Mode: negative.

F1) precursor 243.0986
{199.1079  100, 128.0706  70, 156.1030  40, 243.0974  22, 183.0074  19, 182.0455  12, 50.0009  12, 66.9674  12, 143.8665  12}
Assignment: Ion formula probably C10H15N2O5-. RT 1.3 min. Energy setting: 57.
Peak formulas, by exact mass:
243.0974: C10H15N2O5- (precursor)
199.1079: C9H15N2O3- loss of CO2
182.0455: C8H8NO4- loss of C2H7NO
156.1030: C8H14NO2- loss of C2HNO3
128.0706: C6H10NO2-

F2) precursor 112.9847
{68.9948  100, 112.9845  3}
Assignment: Likely Trifluoroacetic acid, O=C(O)C(F)(F)F (C2HF3O2, [M-H]-). A better scan would help confirm this. RT 1.3 min. Energy setting: 57.
Ranked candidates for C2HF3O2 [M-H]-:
Trifluoroacetic acid, O=C(O)C(F)(F)F 0.77
something else 0.23
Peak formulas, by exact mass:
112.9845: C2F3O2- (precursor)
68.9948: CF3- loss of CO2

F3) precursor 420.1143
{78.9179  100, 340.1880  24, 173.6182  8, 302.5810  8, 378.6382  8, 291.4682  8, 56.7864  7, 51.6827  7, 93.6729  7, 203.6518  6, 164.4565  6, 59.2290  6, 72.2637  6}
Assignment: Ion formula probably C17H23BrN7O-. A better scan would help confirm this. RT 1.3 min. Energy setting: 57.
Peak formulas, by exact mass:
340.1880: C17H22N7O- loss of HBr
78.9179: Br-

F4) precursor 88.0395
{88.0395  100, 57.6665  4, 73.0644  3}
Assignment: Ion formula probably C3H6NO2-. May be an in-source fragment. RT 1.3 min. Energy setting: 57.

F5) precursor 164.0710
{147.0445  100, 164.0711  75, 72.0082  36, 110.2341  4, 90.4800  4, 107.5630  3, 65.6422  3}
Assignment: Best structure, with high confidence: Phenylalanine, NC(Cc1ccccc1)C(=O)O (C9H11NO2, [M-H]-). RT 1.3 min. Energy setting: 57.
Ranked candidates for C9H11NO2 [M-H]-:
Phenylalanine, NC(Cc1ccccc1)C(=O)O 0.97
something else 0.03
Peak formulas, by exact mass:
164.0711: C9H10NO2- (precursor)
147.0445: C9H7O2- loss of NH3
72.0082: C2H2NO2- loss of C7H8

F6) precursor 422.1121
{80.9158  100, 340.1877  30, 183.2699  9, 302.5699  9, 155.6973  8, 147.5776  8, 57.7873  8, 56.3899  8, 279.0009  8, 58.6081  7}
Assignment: Ion formula probably C17H23BrN7O-. What was isolated is the M+2 isotope of that ion. RT 1.3 min. Energy setting: 57.

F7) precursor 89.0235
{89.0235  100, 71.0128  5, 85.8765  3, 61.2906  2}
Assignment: The ion is C3H5O3-. A better scan would help confirm this. RT 1.3 min. Energy setting: 57.

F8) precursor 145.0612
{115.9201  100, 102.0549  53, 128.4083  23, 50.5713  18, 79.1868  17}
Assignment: Ion C5H9N2O3-, likely [M-H]- of C5H10N2O3; structure open. Much of the strong signal is not assigned to this ion. The spectrum may be mixed. RT 1.3 min. Energy setting: 57.

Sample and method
Instrument: Thermo Q Exactive HF hybrid Orbitrap
Study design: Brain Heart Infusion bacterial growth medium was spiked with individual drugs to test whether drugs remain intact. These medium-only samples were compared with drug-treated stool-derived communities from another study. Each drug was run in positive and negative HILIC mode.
Sample: run type: medium control; material: bacterial growth medium; treatment: Moclobemide; dose: 20 µM; medium: Brain Heart Infusion
Dataset: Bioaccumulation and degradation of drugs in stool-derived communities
